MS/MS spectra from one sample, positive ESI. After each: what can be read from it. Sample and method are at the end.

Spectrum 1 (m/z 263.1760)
# STRONG [> 10 %]
84.082 [C5H10N+], 86.097 [C5H12N+], 110.070, 129.102 [C6H13N2O+], 130.088 [C6H12NO2+], 132.083, 144.080 [C10H10N+], 147.113 [C6H15N2O2+], 157.136, 159.094, 171.113 [C8H15N2O2+ (loss of C7H8)], 185.131 [C14H17+ (loss of CH6N2O2)], 244.168, 245.093
# WEAK [≤ 10 %]
126.058, 128.108 [C7H14NO+], 130.063 [C9H8N+], 157.114
Interpretation: Best ion formula, uncertain: C15H23N2O2+. This scan alone may not settle the call. RT = 56 s

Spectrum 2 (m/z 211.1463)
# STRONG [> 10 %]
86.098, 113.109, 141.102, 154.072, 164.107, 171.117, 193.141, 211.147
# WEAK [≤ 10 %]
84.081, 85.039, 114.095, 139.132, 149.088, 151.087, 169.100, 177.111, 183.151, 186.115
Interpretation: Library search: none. No confident formula. Mass differences fit CO to 183.151. Low-mass fragments fit 171.117 C13H15+, 86.098 C5H12N+. Possible markers: 86.098 (leucine or isoleucine immonium). RT = 56 s

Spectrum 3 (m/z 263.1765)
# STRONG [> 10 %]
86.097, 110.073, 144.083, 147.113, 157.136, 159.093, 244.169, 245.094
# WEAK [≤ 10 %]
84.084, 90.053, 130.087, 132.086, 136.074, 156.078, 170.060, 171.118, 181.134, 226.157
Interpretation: Best ion formula, uncertain: C15H23N2O2+. This scan alone may not settle the call. RT = 57 s

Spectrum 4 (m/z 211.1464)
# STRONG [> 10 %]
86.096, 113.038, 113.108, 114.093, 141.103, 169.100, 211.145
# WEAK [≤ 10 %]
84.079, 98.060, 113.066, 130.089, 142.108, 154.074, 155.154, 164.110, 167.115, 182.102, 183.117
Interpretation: Best ion formula, uncertain: C11H19N2O2+. This scan alone may not settle the call. RT = 57 s

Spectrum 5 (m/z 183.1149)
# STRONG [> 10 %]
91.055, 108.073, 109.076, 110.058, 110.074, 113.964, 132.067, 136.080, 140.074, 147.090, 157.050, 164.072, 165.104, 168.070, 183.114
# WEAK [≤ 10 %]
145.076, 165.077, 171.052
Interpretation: Ion formula C9H15N2O2+; adduct and structure open. This scan alone may not settle the call. RT = 57 s

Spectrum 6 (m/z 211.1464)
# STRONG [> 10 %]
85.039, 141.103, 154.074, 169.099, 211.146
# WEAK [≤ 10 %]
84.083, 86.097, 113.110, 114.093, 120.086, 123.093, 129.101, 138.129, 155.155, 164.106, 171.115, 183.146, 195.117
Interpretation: Ion formula C11H19N2O2+; adduct and structure open. This scan alone may not settle the call. RT = 58 s

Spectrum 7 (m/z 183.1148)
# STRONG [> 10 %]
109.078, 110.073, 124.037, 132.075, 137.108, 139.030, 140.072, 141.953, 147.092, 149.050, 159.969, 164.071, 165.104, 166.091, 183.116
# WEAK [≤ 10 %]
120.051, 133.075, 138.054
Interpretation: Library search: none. No confident formula. Mass differences fit H2O to 165.104, 2 H2O to 147.092, CH2O2 to 137.108. Low-mass fragments fit 140.072 C7H10NO2+, 137.108 C8H13N2+. RT = 58 s

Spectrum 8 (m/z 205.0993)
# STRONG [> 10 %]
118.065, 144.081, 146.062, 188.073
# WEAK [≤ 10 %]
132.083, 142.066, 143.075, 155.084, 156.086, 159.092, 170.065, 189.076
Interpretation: Ion formula C11H13N2O2+; adduct and structure open. This scan alone may not settle the call. RT = 58 s

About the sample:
Source given for the study: Escherichia coli
Mass spectrometer: maXis 4G
Extract: solid-phase extraction, methanol eluate
Medium: tryptic soy broth
Material: culture supernatant
Dataset: AMG Bloom Attack
Tags: bacteria, cultures, bloom
